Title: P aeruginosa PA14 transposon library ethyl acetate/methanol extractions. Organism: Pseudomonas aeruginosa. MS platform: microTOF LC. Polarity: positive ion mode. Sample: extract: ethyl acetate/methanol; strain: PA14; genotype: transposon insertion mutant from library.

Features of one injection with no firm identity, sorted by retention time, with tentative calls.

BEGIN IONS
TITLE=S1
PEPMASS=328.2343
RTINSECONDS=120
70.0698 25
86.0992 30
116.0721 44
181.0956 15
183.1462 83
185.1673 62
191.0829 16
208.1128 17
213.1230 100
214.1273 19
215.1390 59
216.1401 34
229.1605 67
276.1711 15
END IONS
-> Ion formula probably C14H34NO7+. This spectrum alone may not be enough to confirm it. Some main peaks are unassigned, so the spectrum may be mixed.

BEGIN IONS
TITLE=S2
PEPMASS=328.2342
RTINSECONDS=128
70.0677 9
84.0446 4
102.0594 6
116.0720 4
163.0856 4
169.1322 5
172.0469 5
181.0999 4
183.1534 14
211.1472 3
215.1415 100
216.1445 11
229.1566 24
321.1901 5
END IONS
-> Ion formula probably C14H34NO7+. This spectrum alone may not be enough to confirm it. Some main peaks are unassigned, so the spectrum may be mixed.

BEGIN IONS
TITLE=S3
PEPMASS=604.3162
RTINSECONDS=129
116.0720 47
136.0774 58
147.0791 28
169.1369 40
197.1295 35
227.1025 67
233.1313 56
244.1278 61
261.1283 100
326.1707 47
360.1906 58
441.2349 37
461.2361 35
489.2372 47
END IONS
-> Tentatively CC(C)C(N)C(=O)N1CCCC1C(=O)NC(Cc1ccc(O)cc1)C(=O)N1CCCC1C(=O)NC(CCC(N)=O)C(=O)O or a related isomer (C29H42N6O8, [M+H]+). The selected precursor is its M+1 isotope peak.

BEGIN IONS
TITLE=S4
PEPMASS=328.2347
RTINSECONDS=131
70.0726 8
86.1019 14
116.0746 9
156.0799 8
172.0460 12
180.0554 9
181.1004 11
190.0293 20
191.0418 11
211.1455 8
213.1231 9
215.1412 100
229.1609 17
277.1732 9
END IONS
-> Ion formula probably C14H34NO7+. This spectrum alone may not be enough to confirm it. Some main peaks are unassigned, so the spectrum may be mixed.

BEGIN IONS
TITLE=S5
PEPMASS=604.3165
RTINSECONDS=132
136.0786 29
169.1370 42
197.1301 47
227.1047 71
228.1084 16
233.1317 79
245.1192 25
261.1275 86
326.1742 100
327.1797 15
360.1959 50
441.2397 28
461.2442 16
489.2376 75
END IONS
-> Tentatively CC(C)C(N)C(=O)N1CCCC1C(=O)NC(Cc1ccc(O)cc1)C(=O)N1CCCC1C(=O)NC(CCC(N)=O)C(=O)O or a related isomer (C29H42N6O8, [M+H]+). The selected precursor is its M+1 isotope peak.

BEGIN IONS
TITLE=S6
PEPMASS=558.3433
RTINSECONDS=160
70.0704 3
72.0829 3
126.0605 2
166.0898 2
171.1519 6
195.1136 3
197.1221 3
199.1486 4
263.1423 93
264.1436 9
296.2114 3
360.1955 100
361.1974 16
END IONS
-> Ion formula probably C28H44N7O5+. This ion alone may not settle the call.
Peak assignments: 263.1423 C19H19O+; 199.1486 C15H19+

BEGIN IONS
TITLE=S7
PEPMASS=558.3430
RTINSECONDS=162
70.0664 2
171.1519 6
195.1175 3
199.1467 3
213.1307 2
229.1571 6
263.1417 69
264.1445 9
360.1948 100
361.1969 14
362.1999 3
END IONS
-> Ion formula probably C28H44N7O5+. This ion alone may not settle the call.

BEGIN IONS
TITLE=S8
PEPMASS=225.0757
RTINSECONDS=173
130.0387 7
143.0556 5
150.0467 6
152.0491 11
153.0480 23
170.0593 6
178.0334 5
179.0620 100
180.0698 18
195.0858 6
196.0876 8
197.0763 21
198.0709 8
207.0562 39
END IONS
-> Ion formula probably C12H9N4O+.

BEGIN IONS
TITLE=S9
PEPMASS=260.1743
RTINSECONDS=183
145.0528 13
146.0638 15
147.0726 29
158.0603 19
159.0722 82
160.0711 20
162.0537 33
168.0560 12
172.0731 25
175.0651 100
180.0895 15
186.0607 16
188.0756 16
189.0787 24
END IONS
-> Probably not a sample metabolite as such: calcium adduct ion, CaC15H26N+.

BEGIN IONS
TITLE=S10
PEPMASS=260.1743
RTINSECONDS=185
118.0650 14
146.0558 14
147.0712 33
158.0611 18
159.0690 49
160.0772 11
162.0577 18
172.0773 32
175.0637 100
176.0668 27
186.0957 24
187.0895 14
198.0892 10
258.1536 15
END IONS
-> Probably not a sample metabolite as such: calcium adduct ion, CaC15H26N+.

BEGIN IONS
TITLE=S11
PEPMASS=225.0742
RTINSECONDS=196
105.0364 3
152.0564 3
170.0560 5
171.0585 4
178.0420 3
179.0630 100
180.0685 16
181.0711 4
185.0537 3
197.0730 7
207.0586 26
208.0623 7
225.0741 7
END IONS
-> Ion formula probably C11H13O5+. A better scan would help confirm this. Some main peaks are unassigned, so the spectrum may be mixed.

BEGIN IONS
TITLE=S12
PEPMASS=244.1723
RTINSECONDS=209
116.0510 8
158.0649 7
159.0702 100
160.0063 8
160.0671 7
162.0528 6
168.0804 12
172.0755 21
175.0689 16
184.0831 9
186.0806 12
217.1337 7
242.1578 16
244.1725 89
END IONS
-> Ion formula probably C16H22NO+. A better scan would help confirm this. Some main peaks are unassigned, so the spectrum may be mixed.

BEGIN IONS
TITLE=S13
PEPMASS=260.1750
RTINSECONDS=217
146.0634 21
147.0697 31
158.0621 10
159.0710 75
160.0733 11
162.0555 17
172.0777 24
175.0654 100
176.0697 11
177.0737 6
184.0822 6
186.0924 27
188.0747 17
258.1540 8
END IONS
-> Probably not a sample metabolite as such: calcium adduct ion, CaC15H26N+.

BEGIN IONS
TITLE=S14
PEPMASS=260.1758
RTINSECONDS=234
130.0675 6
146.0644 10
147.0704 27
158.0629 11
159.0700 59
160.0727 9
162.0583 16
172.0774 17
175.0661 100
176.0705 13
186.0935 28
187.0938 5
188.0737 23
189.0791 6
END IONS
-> Probably not a sample metabolite as such: calcium adduct ion, CaC15H26N+.

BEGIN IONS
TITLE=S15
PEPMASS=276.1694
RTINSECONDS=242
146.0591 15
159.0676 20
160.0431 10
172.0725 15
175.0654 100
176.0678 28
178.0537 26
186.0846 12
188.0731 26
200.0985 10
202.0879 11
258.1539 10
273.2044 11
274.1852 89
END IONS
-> Ion formula probably C15H22N3O2+. This spectrum alone may not be enough to confirm it. Some main peaks are unassigned, so the spectrum may be mixed.

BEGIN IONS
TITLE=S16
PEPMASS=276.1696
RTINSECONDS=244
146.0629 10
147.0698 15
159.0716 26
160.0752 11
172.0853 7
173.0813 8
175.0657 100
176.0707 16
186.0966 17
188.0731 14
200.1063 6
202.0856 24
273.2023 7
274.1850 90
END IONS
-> Ion formula probably C15H22N3O2+. This spectrum alone may not be enough to confirm it. Some main peaks are unassigned, so the spectrum may be mixed.

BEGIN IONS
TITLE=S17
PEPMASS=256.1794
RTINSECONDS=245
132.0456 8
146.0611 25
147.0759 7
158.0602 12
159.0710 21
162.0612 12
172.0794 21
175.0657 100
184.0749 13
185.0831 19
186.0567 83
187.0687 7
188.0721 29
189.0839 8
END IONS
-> Probably not a sample metabolite as such: calcium adduct ion, CaC12H28N2O+. A better scan would help confirm this.

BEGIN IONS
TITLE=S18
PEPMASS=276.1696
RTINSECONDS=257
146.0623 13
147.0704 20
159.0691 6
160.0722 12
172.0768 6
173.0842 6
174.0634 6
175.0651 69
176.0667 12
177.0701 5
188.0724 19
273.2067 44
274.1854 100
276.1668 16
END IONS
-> Ion formula probably C15H22N3O2+. This spectrum alone may not be enough to confirm it. Some main peaks are unassigned, so the spectrum may be mixed.

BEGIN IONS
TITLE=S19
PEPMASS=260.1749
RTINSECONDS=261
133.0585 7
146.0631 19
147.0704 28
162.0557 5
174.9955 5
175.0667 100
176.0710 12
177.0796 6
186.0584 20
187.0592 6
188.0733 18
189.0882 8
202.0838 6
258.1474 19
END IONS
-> Probably not a sample metabolite as such: calcium adduct ion, CaC11H28N2O2+.

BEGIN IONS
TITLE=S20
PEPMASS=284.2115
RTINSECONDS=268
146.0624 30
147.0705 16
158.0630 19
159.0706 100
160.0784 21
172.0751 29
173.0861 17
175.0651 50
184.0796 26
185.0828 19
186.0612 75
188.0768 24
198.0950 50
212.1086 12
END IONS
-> Probably not a sample metabolite as such: calcium adduct ion, CaC14H32N2O+. A better scan would help confirm this.

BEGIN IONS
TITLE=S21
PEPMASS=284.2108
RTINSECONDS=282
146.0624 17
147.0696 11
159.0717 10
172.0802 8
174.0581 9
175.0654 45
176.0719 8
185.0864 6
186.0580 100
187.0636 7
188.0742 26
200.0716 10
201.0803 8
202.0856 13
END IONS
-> Probably not a sample metabolite as such: calcium adduct ion, CaC14H32N2O+. A better scan would help confirm this.

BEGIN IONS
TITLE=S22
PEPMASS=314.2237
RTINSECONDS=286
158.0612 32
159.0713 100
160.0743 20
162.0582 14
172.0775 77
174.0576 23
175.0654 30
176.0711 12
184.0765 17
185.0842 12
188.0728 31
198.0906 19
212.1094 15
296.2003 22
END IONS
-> Probably not a sample metabolite as such: calcium adduct ion, CaC17H33NNa+.

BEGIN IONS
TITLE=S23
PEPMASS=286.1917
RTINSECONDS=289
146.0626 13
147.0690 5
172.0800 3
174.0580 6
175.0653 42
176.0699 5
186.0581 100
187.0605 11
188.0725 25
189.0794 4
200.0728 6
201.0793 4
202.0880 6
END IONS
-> Probably not a sample metabolite as such: calcium adduct ion, CaC17H28N+.

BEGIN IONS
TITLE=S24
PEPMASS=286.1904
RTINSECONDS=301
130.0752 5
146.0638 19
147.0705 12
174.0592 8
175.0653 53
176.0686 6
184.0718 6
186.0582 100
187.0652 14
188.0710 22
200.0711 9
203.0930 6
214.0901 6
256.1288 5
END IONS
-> Probably not a sample metabolite as such: calcium adduct ion, CaC17H28N+.

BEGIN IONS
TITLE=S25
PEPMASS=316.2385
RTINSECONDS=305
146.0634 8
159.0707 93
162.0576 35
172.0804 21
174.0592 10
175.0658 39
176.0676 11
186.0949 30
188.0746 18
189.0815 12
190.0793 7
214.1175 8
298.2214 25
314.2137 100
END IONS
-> Probably not a sample metabolite as such: calcium adduct ion, CaC15H36N2O2+. A better scan would help confirm this.

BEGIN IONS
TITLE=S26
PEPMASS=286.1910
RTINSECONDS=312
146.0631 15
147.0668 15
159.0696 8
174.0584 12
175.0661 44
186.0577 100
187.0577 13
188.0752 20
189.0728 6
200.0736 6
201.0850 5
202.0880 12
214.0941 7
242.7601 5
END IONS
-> Probably not a sample metabolite as such: calcium adduct ion, CaC17H28N+.

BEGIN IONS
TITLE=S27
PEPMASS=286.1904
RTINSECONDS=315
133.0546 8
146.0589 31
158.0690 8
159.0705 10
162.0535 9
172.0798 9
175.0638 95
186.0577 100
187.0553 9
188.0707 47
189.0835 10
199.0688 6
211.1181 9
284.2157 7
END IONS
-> Probably not a sample metabolite as such: calcium adduct ion, CaC15H29NNa+.

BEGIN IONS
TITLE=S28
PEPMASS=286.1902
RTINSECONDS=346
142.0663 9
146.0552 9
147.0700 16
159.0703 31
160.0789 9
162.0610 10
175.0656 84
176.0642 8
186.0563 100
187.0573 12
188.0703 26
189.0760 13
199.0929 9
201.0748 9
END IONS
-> Probably not a sample metabolite as such: calcium adduct ion, CaC13H30N2O2+.

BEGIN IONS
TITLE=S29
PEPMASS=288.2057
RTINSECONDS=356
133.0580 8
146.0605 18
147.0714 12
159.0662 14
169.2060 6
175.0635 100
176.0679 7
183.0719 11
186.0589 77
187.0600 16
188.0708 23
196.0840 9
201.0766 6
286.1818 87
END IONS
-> Probably not a sample metabolite as such: calcium adduct ion, CaC17H30N+.
